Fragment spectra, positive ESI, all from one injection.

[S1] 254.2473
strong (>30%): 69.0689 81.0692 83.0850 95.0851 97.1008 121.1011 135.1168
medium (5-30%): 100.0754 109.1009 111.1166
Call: Ion C16H32NO+, likely [M+H]+ of C16H31NO; structure open. Class: Fatty Acyls. Eluted at 5.6 min.
Peak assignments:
- 135.1168 C10H15+
- 121.1011 C9H13+
- 111.1166 C8H15+
- 109.1009 C8H13+
- 100.0754 C5H10NO+
- 97.1008 C7H13+
- 95.0851 C7H11+
- 83.0850 C6H11+
- 81.0692 C6H9+
- 69.0689 C5H9+

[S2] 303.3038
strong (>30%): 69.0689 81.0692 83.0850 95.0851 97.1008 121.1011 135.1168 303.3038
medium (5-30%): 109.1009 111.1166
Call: Best ion formula, uncertain: C22H39+. Possibly formed in the source. Eluted at 5.6 min.
Peak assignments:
- 303.3038 C22H39+ precursor
- 135.1168 C10H15+
- 121.1011 C9H13+
- 111.1166 C8H15+
- 109.1009 C8H13+
- 97.1008 C7H13+
- 95.0851 C7H11+
- 83.0850 C6H11+
- 81.0692 C6H9+
- 69.0689 C5H9+

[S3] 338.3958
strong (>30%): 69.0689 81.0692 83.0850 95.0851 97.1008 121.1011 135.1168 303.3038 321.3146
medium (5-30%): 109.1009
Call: Fragments with one fitting formula: 135.1168 C10H15+, 121.1011 C9H13+, 109.1009 C8H13+, 97.1008 C7H13+, 95.0851 C7H11+, 83.0850 C6H11+, 81.0692 C6H9+. Eluted at 5.6 min.

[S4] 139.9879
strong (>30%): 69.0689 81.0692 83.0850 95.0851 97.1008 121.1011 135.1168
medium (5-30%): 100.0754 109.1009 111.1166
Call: Unknown. Eluted at 5.6 min.

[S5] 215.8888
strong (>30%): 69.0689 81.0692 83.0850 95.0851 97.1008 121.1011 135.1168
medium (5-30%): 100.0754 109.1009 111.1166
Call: No annotation. Eluted at 5.6 min.

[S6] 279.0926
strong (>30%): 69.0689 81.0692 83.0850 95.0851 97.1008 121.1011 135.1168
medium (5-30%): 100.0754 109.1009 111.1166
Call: Best ion formula, uncertain: C18H16OP+. This spectrum alone may not be enough to confirm it. Eluted at 5.6 min.

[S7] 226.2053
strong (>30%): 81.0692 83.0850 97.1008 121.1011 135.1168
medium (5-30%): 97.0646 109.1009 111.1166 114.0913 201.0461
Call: Unassigned. Eluted at 5.7 min.

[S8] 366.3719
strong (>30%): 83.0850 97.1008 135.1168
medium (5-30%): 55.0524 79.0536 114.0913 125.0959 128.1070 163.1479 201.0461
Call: Best ion formula, uncertain: C24H48NO+. Eluted at 5.7 min.
Peak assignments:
- 163.1479 C12H19+
- 135.1168 C10H15+
- 128.1070 C7H14NO+
- 125.0959 C8H13O+
- 114.0913 C6H12NO+
- 97.1008 C7H13+
- 83.0850 C6H11+
- 79.0536 C6H7+

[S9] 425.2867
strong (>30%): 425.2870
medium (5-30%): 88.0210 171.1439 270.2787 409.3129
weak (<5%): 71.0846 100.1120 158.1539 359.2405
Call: Fragments with one fitting formula: 158.1539 C9H20NO+, 100.1120 C6H14N+. Eluted at 5.8 min.

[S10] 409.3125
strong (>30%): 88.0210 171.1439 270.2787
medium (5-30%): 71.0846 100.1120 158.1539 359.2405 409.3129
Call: Fragments with one fitting formula: 158.1539 C9H20NO+, 100.1120 C6H14N+. Eluted at 5.8 min.

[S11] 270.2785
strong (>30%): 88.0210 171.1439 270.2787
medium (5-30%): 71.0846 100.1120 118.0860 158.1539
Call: Fragments with one fitting formula: 158.1539 C9H20NO+, 100.1120 C6H14N+. Eluted at 5.8 min.

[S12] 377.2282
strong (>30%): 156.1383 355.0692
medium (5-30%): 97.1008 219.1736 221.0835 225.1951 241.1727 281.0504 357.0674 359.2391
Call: Fragments with one fitting formula: 156.1383 C9H18NO+, 97.1008 C7H13+. Eluted at 5.9 min.

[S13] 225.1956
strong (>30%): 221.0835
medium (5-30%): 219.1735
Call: Likely siloxane background ion. Eluted at 6.1 min.

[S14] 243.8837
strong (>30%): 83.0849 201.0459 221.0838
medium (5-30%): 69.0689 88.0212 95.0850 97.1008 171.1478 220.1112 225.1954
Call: Likely inorganic or metal-containing ion. A better scan would help confirm this. Eluted at 6.3 min.

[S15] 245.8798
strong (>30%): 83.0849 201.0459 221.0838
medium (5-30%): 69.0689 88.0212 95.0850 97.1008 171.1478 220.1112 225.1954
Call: Unknown. Eluted at 6.3 min.

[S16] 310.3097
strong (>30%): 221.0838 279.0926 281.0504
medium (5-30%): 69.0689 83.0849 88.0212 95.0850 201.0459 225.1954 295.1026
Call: Likely siloxane background ion. Eluted at 6.3 min.

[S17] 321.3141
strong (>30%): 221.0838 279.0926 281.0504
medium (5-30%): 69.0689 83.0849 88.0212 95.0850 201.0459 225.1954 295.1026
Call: Likely siloxane background ion. Eluted at 6.3 min.

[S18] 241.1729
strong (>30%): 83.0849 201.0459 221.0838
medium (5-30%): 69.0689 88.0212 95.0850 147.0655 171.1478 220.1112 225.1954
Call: Fragments with one fitting formula: 95.0850 C7H11+, 83.0849 C6H11+. Eluted at 6.3 min.

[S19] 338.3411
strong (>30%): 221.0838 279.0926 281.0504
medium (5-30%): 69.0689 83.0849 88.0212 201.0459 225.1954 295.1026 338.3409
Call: Likely siloxane background ion. Eluted at 6.3 min.

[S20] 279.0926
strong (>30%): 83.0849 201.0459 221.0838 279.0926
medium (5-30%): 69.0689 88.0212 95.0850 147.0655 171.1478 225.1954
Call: Best ion formula, uncertain: C18H16OP+. This spectrum alone may not be enough to confirm it. Eluted at 6.3 min.

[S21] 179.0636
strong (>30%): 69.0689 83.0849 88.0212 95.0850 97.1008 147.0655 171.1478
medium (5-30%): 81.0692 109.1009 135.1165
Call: Unassigned. Eluted at 6.3 min.

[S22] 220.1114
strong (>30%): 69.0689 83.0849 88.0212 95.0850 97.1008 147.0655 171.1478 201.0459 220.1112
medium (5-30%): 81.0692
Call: Fragments with one fitting formula: 97.1008 C7H13+, 95.0850 C7H11+, 83.0849 C6H11+, 81.0692 C6H9+. Eluted at 6.3 min.

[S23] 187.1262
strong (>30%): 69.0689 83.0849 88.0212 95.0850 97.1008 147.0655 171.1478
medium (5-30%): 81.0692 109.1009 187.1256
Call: Fragments with one fitting formula: 109.1009 C8H13+, 97.1008 C7H13+, 95.0850 C7H11+, 83.0849 C6H11+, 81.0692 C6H9+. Eluted at 6.3 min.

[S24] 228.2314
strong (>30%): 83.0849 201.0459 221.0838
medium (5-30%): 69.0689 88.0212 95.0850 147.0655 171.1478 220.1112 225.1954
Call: Fragments with one fitting formula: 83.0849 C6H11+. Eluted at 6.3 min.

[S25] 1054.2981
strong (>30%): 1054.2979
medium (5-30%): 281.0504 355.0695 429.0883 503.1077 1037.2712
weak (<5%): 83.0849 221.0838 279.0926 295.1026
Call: Precursor loses NH3 to 1037.2712. Fragments with one fitting formula: 83.0849 C6H11+. Eluted at 6.3 min.

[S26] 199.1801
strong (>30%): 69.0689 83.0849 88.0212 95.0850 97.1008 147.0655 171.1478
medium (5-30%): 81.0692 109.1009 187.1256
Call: Best ion formula, uncertain: C11H23N2O+. Eluted at 6.3 min.
Peak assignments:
- 109.1009 C8H13+ loss of C3H10N2O
- 97.1008 C7H13+
- 95.0850 C7H11+
- 83.0849 C6H11+
- 81.0692 C6H9+
- 69.0689 C5H9+

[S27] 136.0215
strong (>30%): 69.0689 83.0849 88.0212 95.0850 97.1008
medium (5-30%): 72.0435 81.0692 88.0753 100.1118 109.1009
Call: Unassigned. Eluted at 6.3 min.

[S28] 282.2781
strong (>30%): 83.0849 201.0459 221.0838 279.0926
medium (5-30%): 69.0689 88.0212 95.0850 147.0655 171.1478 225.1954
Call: Fragments with one fitting formula: 95.0850 C7H11+, 83.0849 C6H11+. Eluted at 6.3 min.

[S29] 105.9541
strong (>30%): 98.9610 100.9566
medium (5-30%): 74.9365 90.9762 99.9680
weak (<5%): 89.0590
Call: Likely inorganic or metal-containing ion. Eluted at 6.4 min.

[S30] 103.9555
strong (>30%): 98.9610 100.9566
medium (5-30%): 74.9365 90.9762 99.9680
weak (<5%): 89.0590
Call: Likely inorganic or metal-containing ion. Eluted at 6.4 min.

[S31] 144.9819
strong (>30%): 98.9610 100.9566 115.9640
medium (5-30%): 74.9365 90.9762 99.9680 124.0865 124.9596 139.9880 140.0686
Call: Likely inorganic or metal-containing ion. Eluted at 6.4 min.

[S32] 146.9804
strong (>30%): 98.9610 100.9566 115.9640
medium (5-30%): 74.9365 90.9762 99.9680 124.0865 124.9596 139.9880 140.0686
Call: Likely inorganic or metal-containing ion. Eluted at 6.4 min.

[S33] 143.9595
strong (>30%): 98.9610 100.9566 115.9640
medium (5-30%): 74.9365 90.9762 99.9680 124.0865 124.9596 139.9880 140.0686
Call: Likely inorganic or metal-containing ion. Eluted at 6.4 min.

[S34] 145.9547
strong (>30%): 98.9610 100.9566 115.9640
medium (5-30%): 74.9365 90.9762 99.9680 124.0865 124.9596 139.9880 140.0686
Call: Likely inorganic or metal-containing ion. Eluted at 6.4 min.

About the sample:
Mass spectrometer: SYNAPT G2-Si
Study design: A study evaluating ion mobility spectrometry for improving constitutional assignment of natural products. Mixtures and pure injections of 20 commercial standards were acquired in DIA, DDA, HDDIA and HDDDA modes.
Method: SYNAPT G2-Si, ion mobility LC-MS
Run type: blank
Dataset: Evaluation of Ion Mobility Spectrometry for Improving Constitutional Assignment in Natural Products Mixtures
Accession: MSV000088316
